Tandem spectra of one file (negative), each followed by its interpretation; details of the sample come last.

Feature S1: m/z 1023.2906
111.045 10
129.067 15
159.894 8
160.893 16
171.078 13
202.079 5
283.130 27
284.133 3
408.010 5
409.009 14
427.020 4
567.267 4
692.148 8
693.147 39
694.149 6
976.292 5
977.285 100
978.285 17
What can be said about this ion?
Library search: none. No confident formula. Mass differences fit CH2O2 to 977.285. Small ions: 171.078 C7H11N2O3-, 129.067 C5H9N2O2-, 111.045 C6H7O2-.

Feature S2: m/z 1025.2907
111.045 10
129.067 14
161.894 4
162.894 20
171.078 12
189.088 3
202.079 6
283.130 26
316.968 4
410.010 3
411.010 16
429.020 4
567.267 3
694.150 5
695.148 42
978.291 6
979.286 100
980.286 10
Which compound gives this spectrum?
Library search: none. No confident formula. Mass differences fit CH2O2 to 979.286. Small ions: 171.078 C7H11N2O3-, 129.067 C5H9N2O2-, 111.045 C6H7O2-.

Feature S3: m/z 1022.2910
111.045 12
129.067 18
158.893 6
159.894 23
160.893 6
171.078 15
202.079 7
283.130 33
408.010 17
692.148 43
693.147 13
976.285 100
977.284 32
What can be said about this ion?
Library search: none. No confident formula. Mass differences fit CH2O2 to 976.285. Small ions: 171.078 C7H11N2O3-, 129.067 C5H9N2O2-, 111.045 C6H7O2-.

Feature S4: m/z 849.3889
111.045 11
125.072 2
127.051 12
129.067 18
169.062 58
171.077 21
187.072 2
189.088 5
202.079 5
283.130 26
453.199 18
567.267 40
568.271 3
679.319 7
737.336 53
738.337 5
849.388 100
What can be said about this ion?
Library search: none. No confident formula. Small ions: 171.077 C7H11N2O3-, 169.062 C7H9N2O3-, 129.067 C5H9N2O2-, 127.051 C5H7N2O2-, 111.045 C6H7O2-.

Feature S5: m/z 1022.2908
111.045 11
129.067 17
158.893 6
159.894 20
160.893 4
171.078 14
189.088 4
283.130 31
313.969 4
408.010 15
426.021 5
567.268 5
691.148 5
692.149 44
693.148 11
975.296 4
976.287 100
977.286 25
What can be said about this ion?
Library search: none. No confident formula. Mass differences fit CH2O2 to 976.287. Small ions: 171.078 C7H11N2O3-, 129.067 C5H9N2O2-, 111.045 C6H7O2-.

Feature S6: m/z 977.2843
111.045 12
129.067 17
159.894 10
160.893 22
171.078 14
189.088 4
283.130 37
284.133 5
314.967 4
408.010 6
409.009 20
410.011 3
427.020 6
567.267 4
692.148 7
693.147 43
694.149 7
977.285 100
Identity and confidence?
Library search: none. No confident formula. Small ions: 171.078 C7H11N2O3-, 129.067 C5H9N2O2-, 111.045 C6H7O2-.

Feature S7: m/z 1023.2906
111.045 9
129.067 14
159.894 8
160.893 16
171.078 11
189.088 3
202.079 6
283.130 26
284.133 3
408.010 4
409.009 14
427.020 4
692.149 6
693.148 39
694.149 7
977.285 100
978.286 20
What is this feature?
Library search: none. No confident formula. Mass differences fit CH2O2 to 977.285. Small ions: 171.078 C7H11N2O3-, 129.067 C5H9N2O2-, 111.045 C6H7O2-.

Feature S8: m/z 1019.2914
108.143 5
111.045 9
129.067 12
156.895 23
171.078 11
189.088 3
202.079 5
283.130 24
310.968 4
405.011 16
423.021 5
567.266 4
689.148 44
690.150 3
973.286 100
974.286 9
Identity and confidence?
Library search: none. No confident formula. Mass differences fit CH2O2 to 973.286. Small ions: 171.078 C7H11N2O3-, 129.067 C5H9N2O2-, 111.045 C6H7O2-.
